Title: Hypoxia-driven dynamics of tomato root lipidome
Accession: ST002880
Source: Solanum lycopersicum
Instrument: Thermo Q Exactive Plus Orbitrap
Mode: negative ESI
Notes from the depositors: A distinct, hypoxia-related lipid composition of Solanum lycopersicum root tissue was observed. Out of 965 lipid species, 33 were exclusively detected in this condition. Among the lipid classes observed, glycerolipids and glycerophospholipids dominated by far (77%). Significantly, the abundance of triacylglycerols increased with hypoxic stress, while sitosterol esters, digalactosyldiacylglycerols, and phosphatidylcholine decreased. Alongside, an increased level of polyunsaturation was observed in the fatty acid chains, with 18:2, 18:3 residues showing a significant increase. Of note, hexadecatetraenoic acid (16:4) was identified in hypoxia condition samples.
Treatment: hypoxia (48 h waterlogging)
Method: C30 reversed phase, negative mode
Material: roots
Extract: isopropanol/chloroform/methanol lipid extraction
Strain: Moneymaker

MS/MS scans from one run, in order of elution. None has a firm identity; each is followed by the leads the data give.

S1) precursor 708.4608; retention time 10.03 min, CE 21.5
peaks = {281.2484: (999, "C18H33O2-"), 279.2327: (587, "C18H31O2-"), 249.1858: (572, "C16H25O2-"), 708.4611: (516, "C39H67NO8P- (precursor)"), 247.1707: (347, "C16H23O2-"), 420.2697: 130, 679.6365: 110, 357.9052: 106, 81.9689: 96, 370.8008: 94}
What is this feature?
A weak lead: PE 34:5, C39H68NO8P, [M-H]-.

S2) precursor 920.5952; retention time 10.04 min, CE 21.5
peaks = {874.5898: (999, "C46H84NO14-"), 179.0553: (278, "C6H11O6-"), 161.0445: (79, "C6H9O5-"), 119.0336: 73, 532.4745: (73, "C34H62NO3-"), 221.0663: (67, "C8H13O7-"), 101.0229: 60, 89.0228: 57, 712.5381: (52, "C40H74NO9-"), 550.4833: (46, "C34H64NO4-"), 113.0225: 42, 817.6649: 38, 143.0335: 33, 122.9933: 32, 146.8948: 30}
What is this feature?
Tentative composition C47H86NO16-.

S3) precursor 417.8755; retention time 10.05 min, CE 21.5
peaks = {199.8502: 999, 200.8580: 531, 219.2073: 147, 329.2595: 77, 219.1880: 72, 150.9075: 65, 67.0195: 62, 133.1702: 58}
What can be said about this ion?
Likely inorganic or metal-containing ion. This scan alone may not settle the call.

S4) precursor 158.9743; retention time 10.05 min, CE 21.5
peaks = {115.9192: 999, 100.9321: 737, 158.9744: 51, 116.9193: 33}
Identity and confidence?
Likely inorganic or metal-containing ion.

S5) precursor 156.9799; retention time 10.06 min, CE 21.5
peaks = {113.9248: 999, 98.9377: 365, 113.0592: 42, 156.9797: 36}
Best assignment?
Likely inorganic or metal-containing ion.

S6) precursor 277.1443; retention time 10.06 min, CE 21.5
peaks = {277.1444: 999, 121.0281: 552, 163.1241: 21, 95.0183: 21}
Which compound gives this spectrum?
Tentative composition C16H21O4-.

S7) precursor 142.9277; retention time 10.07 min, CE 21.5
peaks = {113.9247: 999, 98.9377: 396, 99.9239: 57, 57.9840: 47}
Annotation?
Likely inorganic or metal-containing ion.

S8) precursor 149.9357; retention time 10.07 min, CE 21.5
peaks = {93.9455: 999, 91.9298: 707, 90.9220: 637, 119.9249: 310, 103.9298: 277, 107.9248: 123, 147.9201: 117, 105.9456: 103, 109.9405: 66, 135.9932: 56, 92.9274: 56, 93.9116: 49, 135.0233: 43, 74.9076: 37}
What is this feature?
Likely inorganic or metal-containing ion.

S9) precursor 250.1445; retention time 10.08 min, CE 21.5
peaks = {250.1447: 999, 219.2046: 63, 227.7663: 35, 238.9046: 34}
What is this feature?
Likely inorganic or metal-containing ion. This scan alone may not settle the call.

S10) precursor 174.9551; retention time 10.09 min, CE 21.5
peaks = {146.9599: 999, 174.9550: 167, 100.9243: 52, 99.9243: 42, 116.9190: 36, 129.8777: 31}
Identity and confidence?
Likely inorganic or metal-containing ion.

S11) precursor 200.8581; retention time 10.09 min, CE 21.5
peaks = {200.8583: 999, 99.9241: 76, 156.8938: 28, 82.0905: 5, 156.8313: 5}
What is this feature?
Likely inorganic or metal-containing ion.

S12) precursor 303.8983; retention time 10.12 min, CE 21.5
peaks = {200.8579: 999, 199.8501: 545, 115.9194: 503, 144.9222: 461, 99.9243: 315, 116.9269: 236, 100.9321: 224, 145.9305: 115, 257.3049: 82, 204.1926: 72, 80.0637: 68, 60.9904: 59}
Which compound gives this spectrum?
Likely inorganic or metal-containing ion.

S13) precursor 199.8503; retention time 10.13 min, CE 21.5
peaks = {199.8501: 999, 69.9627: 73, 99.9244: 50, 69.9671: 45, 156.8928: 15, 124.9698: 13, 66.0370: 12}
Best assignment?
Likely inorganic or metal-containing ion.

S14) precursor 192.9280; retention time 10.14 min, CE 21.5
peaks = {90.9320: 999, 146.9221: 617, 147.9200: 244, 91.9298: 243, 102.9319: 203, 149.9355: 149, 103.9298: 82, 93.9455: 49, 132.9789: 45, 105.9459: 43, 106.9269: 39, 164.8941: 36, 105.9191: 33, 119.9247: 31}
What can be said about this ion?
Likely inorganic or metal-containing ion.

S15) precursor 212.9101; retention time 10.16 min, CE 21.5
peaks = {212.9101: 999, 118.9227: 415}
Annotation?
Likely inorganic or metal-containing ion.
